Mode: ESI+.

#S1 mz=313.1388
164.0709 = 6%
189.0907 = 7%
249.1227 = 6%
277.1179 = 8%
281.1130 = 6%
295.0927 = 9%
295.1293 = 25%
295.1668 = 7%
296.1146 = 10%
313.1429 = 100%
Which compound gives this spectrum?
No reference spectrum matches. No formula scored well. Losses from the precursor: H2O to 295.1293, CH4O to 281.1130, 2 H2O to 277.1179, CH2O2 + H2O to 249.1227. It comes off at 99 s.

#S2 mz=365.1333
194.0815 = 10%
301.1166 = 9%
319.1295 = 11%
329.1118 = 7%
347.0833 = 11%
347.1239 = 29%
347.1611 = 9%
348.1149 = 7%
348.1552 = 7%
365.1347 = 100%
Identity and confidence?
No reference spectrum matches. No formula scored well. Losses from the precursor: H2O to 347.1239, 2 H2O to 329.1118, CH2O2 + H2O to 301.1166. It comes off at 104 s.

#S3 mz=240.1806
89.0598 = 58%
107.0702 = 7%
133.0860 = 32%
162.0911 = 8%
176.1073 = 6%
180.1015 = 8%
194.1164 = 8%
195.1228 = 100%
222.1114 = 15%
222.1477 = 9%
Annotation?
Best ion formula, uncertain: C10H26NO5+. Confidence 0.54. It comes off at 94 s.
Peak formulas, by exact mass: 195.1228 C8H19O5+ (C2H7N lost) | 107.0702 C4H11O3+ | 89.0598 C4H9O2+

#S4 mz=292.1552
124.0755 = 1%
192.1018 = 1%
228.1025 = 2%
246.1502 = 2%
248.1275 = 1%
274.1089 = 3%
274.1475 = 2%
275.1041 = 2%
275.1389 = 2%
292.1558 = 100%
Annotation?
Ion formula C16H22NO4+; adduct and structure open. A better scan would help confirm this. Confidence 0.92. It comes off at 104 s.
Peak formulas, by exact mass: 292.1558 C16H22NO4+ precursor | 248.1275 C14H18NO3+ (C2H4O lost) | 246.1502 C15H20NO2+ (CH2O2 lost) | 228.1025 C14H14NO2+ (C2H8O2 lost) | 192.1018 C11H14NO2+ | 124.0755 C7H10NO+

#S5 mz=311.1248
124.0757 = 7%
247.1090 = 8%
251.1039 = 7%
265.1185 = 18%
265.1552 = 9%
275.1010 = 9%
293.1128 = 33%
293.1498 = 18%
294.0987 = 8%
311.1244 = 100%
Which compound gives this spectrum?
Likely formula C14H18N2O6 ([M+H]+, ion C14H19N2O6+). Likely class: Carboxylic acids and derivatives. A better scan would help confirm this. Confidence 0.81. It comes off at 101 s.
Structure candidates for C14H18N2O6 [M+H]+, most likely first: NC(=O)CCC(NC(Cc1ccc(O)cc1)C(=O)O)C(=O)O (0.14) | other (0.86)
Peak formulas, by exact mass: 311.1244 C14H19N2O6+ precursor | 294.0987 C14H16NO6+ (NH3 lost) | 293.1128 C14H17N2O5+ (H2O lost) | 265.1185 C13H17N2O4+ (CH2O2 lost) | 251.1039 C12H15N2O4+ (C2H4O2 lost) | 247.1090 C13H15N2O3+ (CH2O2 + H2O lost) | 124.0757 C7H10NO+

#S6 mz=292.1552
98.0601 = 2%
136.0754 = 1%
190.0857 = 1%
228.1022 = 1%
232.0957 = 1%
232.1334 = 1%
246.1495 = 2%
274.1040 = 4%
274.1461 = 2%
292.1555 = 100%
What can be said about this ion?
Best ion formula, uncertain: C16H22NO4+. Confidence 0.76. It comes off at 95 s.
Structure candidates for C16H21NO4 [M+H]+, most likely first: 4-cyano-4-(3,4-dimethoxyphenyl)-5-methylhexanoic acid, COc1ccc(C(C#N)(CCC(=O)O)C(C)C)cc1OC (0.37) | other (0.63)
Peak formulas, by exact mass: 292.1555 C16H22NO4+ precursor | 246.1495 C15H20NO2+ (CH2O2 lost) | 232.1334 C14H18NO2+ (C2H4O2 lost) | 228.1022 C14H14NO2+ (C2H8O2 lost) | 190.0857 C11H12NO2+ | 136.0754 C8H10NO+ | 98.0601 C5H8NO+

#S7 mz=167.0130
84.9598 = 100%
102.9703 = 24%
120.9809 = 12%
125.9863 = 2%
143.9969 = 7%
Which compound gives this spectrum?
Reads as inorganic or metal-containing ion. Confidence 0.80. It comes off at 103 s.

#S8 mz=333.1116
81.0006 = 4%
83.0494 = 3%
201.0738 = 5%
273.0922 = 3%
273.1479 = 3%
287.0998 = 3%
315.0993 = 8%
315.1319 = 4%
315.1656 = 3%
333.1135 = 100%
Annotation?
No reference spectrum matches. No formula scored well. Fragments with one fitting formula: 83.0494 C5H7O+. It comes off at 103 s.

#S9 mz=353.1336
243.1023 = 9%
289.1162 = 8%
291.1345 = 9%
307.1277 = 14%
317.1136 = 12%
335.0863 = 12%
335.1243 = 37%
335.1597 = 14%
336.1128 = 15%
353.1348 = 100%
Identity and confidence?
Best ion formula, uncertain: C16H21N2O7+. Confidence 0.60. It comes off at 102 s.
Peak formulas, by exact mass: 353.1348 C16H21N2O7+ precursor | 335.1243 C16H19N2O6+ (H2O lost) | 317.1136 C16H17N2O5+ (2 H2O lost) | 307.1277 C15H19N2O5+ (CH2O2 lost) | 291.1345 C15H19N2O4+ (CH2O3 lost) | 289.1162 C12H19NO7+• | 243.1023 C15H15O3+

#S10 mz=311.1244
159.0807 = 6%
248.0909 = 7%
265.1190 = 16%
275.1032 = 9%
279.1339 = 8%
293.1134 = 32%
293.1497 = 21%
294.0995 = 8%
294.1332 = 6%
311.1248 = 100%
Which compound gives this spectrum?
Best ion formula, uncertain: C14H19N2O6+. Confidence 0.90. It comes off at 93 s.
Peak formulas, by exact mass: 311.1248 C14H19N2O6+ precursor | 293.1134 C14H17N2O5+ (H2O lost) | 275.1032 C14H15N2O4+ (2 H2O lost) | 265.1190 C13H17N2O4+ (CH2O2 lost) | 248.0909 C13H14NO4+ (CH5NO2 lost) | 159.0807 C11H11O+

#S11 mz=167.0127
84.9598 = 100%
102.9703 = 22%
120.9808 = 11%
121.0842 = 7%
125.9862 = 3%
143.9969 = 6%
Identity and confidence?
Reads as inorganic or metal-containing ion. Confidence 0.80. It comes off at 92 s.

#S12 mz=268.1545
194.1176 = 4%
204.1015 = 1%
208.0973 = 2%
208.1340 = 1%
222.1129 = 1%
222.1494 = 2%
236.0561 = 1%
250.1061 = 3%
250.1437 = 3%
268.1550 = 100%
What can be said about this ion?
Likely formula C14H21NO4 ([M+H]+, ion C14H22NO4+). Confidence 0.84. It comes off at 100 s.
Structure candidates for C14H21NO4 [M+H]+, most likely first: 3,5-diethoxycarbonyl-1,4-dihydrocollidine, CCOC(=O)C1=C(C)NC(C)=C(C(=O)OCC)C1C (0.39) | other (0.61)
Peak formulas, by exact mass: 268.1550 C14H22NO4+ precursor | 250.1437 C14H20NO3+ (H2O lost) | 222.1494 C13H20NO2+ (CH2O2 lost) | 222.1129 C12H16NO3+ (C2H6O lost) | 208.1340 C12H18NO2+ (C2H4O2 lost) | 208.0973 C11H14NO3+ (C3H8O lost) | 204.1015 C12H14NO2+ (C2H8O2 lost) | 194.1176 C11H16NO2+ (C3H6O2 lost)

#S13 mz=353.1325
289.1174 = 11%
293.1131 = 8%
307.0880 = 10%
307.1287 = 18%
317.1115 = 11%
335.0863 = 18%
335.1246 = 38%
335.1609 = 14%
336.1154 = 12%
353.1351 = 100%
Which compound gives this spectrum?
Best ion formula, uncertain: C16H21N2O7+. A better scan would help confirm this. Confidence 0.67. It comes off at 96 s.
Peak formulas, by exact mass: 353.1351 C16H21N2O7+ precursor | 335.1246 C16H19N2O6+ (H2O lost) | 307.1287 C15H19N2O5+ (CH2O2 lost) | 293.1131 C14H17N2O5+ (C2H4O2 lost) | 289.1174 C15H17N2O4+ (CH2O2 + H2O lost)

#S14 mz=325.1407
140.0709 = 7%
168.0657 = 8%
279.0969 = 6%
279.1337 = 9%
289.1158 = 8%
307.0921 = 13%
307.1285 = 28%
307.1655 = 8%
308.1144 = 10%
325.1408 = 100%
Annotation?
Likely formula C15H20N2O6 ([M+H]+, ion C15H21N2O6+). Confidence 0.72. It comes off at 100 s.
Peak formulas, by exact mass: 325.1408 C15H21N2O6+ precursor | 308.1144 C15H18NO6+ (NH3 lost) | 307.1285 C15H19N2O5+ (H2O lost) | 279.1337 C14H19N2O4+ (CH2O2 lost) | 279.0969 C13H15N2O5+ (C2H6O lost) | 168.0657 C8H10NO3+ | 140.0709 C7H10NO2+

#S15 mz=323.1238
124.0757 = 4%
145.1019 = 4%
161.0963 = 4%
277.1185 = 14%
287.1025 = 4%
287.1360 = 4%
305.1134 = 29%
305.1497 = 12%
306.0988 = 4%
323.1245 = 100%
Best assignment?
Ion formula C15H19N2O6+; adduct and structure open. A better scan would help confirm this. Confidence 0.98. It comes off at 100 s.
Peak formulas, by exact mass: 323.1245 C15H19N2O6+ precursor | 306.0988 C15H16NO6+ (NH3 lost) | 305.1134 C15H17N2O5+ (H2O lost) | 287.1025 C15H15N2O4+ (2 H2O lost) | 277.1185 C14H17N2O4+ (CH2O2 lost) | 161.0963 C11H13O+ | 145.1019 C11H13+ | 124.0757 C7H10NO+

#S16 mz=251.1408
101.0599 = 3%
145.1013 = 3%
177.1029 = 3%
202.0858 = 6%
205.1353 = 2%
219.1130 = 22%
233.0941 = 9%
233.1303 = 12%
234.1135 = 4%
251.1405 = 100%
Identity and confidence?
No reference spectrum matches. No formula scored well. Losses from the precursor: NH3 to 234.1135, H2O to 233.1303, CH2O2 to 205.1353. Fragments with one fitting formula: 145.1013 C11H13+, 101.0599 C5H9O2+. It comes off at 99 s.

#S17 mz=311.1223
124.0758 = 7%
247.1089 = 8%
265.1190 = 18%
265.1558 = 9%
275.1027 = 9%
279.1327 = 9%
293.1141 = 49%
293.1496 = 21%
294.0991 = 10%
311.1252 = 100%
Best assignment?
Best ion formula, uncertain: C14H19N2O6+. A better scan would help confirm this. Confidence 0.69. It comes off at 95 s.
Structure candidates for C14H18N2O6 [M+H]+, most likely first: NC(=O)CCC(NC(Cc1ccc(O)cc1)C(=O)O)C(=O)O (0.11) | other (0.89)
Peak formulas, by exact mass: 311.1252 C14H19N2O6+ precursor | 293.1141 C14H17N2O5+ (H2O lost) | 275.1027 C14H15N2O4+ (2 H2O lost) | 265.1190 C13H17N2O4+ (CH2O2 lost) | 247.1089 C13H15N2O3+ (CH2O2 + H2O lost) | 124.0758 C7H10NO+

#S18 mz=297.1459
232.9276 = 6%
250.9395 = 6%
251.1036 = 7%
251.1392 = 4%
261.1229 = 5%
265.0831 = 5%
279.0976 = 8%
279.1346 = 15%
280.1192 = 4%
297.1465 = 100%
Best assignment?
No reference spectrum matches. No formula scored well. Losses from the precursor: NH3 to 280.1192, H2O to 279.1346, C2H6O to 251.1036. It comes off at 92 s.

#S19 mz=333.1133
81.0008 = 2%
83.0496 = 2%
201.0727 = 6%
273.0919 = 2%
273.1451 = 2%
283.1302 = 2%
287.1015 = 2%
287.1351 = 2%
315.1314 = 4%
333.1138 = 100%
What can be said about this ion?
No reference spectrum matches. No formula scored well. Losses from the precursor: C2H4O2 to 273.0919. Fragments with one fitting formula: 83.0496 C5H7O+. It comes off at 97 s.

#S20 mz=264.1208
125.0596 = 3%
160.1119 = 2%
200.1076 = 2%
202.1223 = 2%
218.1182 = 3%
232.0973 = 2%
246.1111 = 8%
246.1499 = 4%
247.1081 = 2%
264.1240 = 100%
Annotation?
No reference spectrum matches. No formula scored well. Losses from the precursor: H2O to 246.1111. It comes off at 98 s.

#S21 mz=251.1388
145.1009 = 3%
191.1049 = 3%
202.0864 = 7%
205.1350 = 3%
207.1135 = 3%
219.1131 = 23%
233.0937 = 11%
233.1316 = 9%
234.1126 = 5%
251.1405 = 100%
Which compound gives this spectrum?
Best ion formula, uncertain: C13H19N2O3+. This spectrum alone may not be enough to confirm it. Confidence 0.64. It comes off at 98 s.
Peak formulas, by exact mass: 251.1405 C13H19N2O3+ precursor | 234.1126 C13H16NO3+ (NH3 lost) | 219.1131 C12H15N2O2+ (CH4O lost) | 207.1135 C11H15N2O2+ (C2H4O lost) | 202.0864 C12H12NO2+ (CH7NO lost) | 145.1009 C11H13+

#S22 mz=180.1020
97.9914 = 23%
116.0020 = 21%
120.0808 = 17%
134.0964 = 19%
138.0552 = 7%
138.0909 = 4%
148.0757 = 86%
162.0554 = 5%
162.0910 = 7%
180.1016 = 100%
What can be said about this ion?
Likely formula C10H13NO2 ([M+H]+, ion C10H14NO2+). Confidence 0.74. It comes off at 102 s.
Peak formulas, by exact mass: 180.1016 C10H14NO2+ precursor | 162.0910 C10H12NO+ (H2O lost) | 148.0757 C9H10NO+ (CH4O lost) | 138.0909 C8H12NO+ (C2H2O lost) | 138.0552 C7H8NO2+ (C3H6 lost) | 134.0964 C9H12N+ (CH2O2 lost) | 120.0808 C8H10N+ (C2H4O2 lost)

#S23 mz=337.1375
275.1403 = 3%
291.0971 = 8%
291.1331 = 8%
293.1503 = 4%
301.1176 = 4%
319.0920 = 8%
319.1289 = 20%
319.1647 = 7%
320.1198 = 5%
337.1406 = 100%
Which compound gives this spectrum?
Best ion formula, uncertain: C16H21N2O6+. Confidence 0.85. It comes off at 97 s.
Peak formulas, by exact mass: 337.1406 C16H21N2O6+ precursor | 319.1289 C16H19N2O5+ (H2O lost) | 301.1176 C16H17N2O4+ (2 H2O lost) | 293.1503 C15H21N2O4+ (CO2 lost) | 291.1331 C15H19N2O4+ (CH2O2 lost) | 291.0971 C14H15N2O5+ (C2H6O lost) | 275.1403 C15H19N2O3+ (CH2O3 lost)

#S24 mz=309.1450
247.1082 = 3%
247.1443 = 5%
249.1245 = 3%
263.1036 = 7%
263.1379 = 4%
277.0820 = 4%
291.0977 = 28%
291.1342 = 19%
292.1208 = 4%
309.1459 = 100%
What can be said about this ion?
Best ion formula, uncertain: C15H21N2O5+. Confidence 0.59. It comes off at 96 s.
Peak formulas, by exact mass: 309.1459 C15H21N2O5+ precursor | 291.1342 C15H19N2O4+ (H2O lost) | 263.1379 C14H19N2O3+ (CH2O2 lost) | 263.1036 C13H15N2O4+ (C2H6O lost) | 249.1245 C13H17N2O3+ (C2H4O2 lost) | 247.1443 C14H19N2O2+ (CH2O3 lost) | 247.1082 C13H15N2O3+ (C2H6O2 lost)

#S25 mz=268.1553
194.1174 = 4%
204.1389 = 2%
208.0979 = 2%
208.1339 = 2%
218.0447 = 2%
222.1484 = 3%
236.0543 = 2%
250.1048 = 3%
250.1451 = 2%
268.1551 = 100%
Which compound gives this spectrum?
Likely formula C14H21NO4 ([M+H]+, ion C14H22NO4+). A better scan would help confirm this. Confidence 0.72. It comes off at 94 s.
Structure candidates for C14H21NO4 [M+H]+, most likely first: 3,5-diethoxycarbonyl-1,4-dihydrocollidine, CCOC(=O)C1=C(C)NC(C)=C(C(=O)OCC)C1C (0.22) | Aspersitin, CCC(C)C(=O)C1=C(N)C(C)(O)C(=O)C(C)=C1OC (0.03) | other (0.75)
Peak formulas, by exact mass: 268.1551 C14H22NO4+ precursor | 250.1451 C14H20NO3+ (H2O lost) | 222.1484 C13H20NO2+ (CH2O2 lost) | 208.1339 C12H18NO2+ (C2H4O2 lost) | 208.0979 C11H14NO3+ (C3H8O lost) | 204.1389 C13H18NO+ (CH2O2 + H2O lost) | 194.1174 C11H16NO2+ (C3H6O2 lost)

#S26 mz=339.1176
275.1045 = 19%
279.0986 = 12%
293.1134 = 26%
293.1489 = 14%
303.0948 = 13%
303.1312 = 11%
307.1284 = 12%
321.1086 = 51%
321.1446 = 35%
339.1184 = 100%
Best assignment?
Best ion formula, uncertain: C15H19N2O7+. Confidence 0.53. It comes off at 102 s.
Peak formulas, by exact mass: 339.1184 C15H19N2O7+ precursor | 321.1086 C15H17N2O6+ (H2O lost) | 293.1134 C14H17N2O5+ (CH2O2 lost) | 279.0986 C13H15N2O5+ (C2H4O2 lost)

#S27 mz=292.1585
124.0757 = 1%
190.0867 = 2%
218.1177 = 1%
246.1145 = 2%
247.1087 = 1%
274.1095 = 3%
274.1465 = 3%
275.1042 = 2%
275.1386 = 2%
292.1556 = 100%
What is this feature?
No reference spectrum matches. No formula scored well. It comes off at 103 s.

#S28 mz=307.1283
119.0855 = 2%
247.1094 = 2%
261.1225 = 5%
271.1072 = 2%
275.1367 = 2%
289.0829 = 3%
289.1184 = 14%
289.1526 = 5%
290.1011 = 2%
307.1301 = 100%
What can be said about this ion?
Best ion formula, uncertain: C15H19N2O5+. Confidence 0.88. It comes off at 91 s.
Peak formulas, by exact mass: 307.1301 C15H19N2O5+ precursor | 290.1011 C15H16NO5+ (NH3 lost) | 289.1184 C15H17N2O4+ (H2O lost) | 271.1072 C15H15N2O3+ (2 H2O lost) | 261.1225 C14H17N2O3+ (CH2O2 lost) | 119.0855 C9H11+

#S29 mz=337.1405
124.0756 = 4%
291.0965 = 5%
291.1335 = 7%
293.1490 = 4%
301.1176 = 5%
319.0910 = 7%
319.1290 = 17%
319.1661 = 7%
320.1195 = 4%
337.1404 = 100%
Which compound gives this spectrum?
Best ion formula, uncertain: C16H21N2O6+. Confidence 0.85. It comes off at 103 s.
Peak formulas, by exact mass: 337.1404 C16H21N2O6+ precursor | 319.1290 C16H19N2O5+ (H2O lost) | 301.1176 C16H17N2O4+ (2 H2O lost) | 293.1490 C15H21N2O4+ (CO2 lost) | 291.1335 C15H19N2O4+ (CH2O2 lost) | 291.0965 C14H15N2O5+ (C2H6O lost) | 124.0756 C7H10NO+

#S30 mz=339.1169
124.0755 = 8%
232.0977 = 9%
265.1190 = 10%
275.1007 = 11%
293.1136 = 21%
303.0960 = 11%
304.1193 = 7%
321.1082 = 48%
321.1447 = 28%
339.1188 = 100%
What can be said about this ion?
Likely formula C15H18N2O7 ([M+H]+, ion C15H19N2O7+). Confidence 0.83. It comes off at 92 s.
Peak formulas, by exact mass: 339.1188 C15H19N2O7+ precursor | 321.1082 C15H17N2O6+ (H2O lost) | 293.1136 C14H17N2O5+ (CH2O2 lost) | 275.1007 C11H17NO7+• | 265.1190 C13H17N2O4+ (C2H2O3 lost) | 232.0977 C13H14NO3+ | 124.0755 C7H10NO+

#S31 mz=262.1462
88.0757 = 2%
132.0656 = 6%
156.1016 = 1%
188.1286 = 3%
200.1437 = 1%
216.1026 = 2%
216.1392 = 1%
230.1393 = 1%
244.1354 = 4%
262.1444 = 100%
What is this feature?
Best ion formula, uncertain: C15H20NO3+. Confidence 0.78. It comes off at 101 s.
Peak formulas, by exact mass: 262.1444 C15H20NO3+ precursor | 216.1392 C14H18NO+ (CH2O2 lost) | 216.1026 C13H14NO2+ (C2H6O lost) | 200.1437 C14H18N+ (CH2O3 lost) | 156.1016 C8H14NO2+ | 132.0656 C5H10NO3+ | 88.0757 C4H10NO+

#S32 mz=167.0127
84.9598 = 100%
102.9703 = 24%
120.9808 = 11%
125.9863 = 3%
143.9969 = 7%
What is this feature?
Reads as inorganic or metal-containing ion. Confidence 0.80. It comes off at 97 s.

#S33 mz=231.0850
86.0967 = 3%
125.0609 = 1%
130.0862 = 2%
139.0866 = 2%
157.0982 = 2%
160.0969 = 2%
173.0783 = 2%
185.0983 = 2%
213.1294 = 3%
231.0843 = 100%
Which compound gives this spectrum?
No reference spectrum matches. No formula scored well. Fragments with one fitting formula: 139.0866 C7H11N2O+. It comes off at 100 s.

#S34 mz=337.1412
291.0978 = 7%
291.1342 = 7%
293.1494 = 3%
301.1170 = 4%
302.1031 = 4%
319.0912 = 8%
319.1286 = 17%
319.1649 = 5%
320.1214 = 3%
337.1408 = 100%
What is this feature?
Likely formula C16H20N2O6 ([M+H]+, ion C16H21N2O6+). Confidence 0.81. It comes off at 95 s.
Peak formulas, by exact mass: 337.1408 C16H21N2O6+ precursor | 319.1286 C16H19N2O5+ (H2O lost) | 302.1031 C16H16NO5+ (H2O + NH3 lost) | 301.1170 C16H17N2O4+ (2 H2O lost) | 293.1494 C15H21N2O4+ (CO2 lost) | 291.1342 C15H19N2O4+ (CH2O2 lost) | 291.0978 C14H15N2O5+ (C2H6O lost)

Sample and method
Source given for the study: environmental samples
Mass spectrometer: Q Exactive
Run details: method: C18 reverse phase, Q Exactive, positive ESI; setting: Station M; material: dissolved organic matter from seawater (PPL extract); extract: solid phase extraction (PPL), methanol
Title: Lab ETNP 2017 and 2018
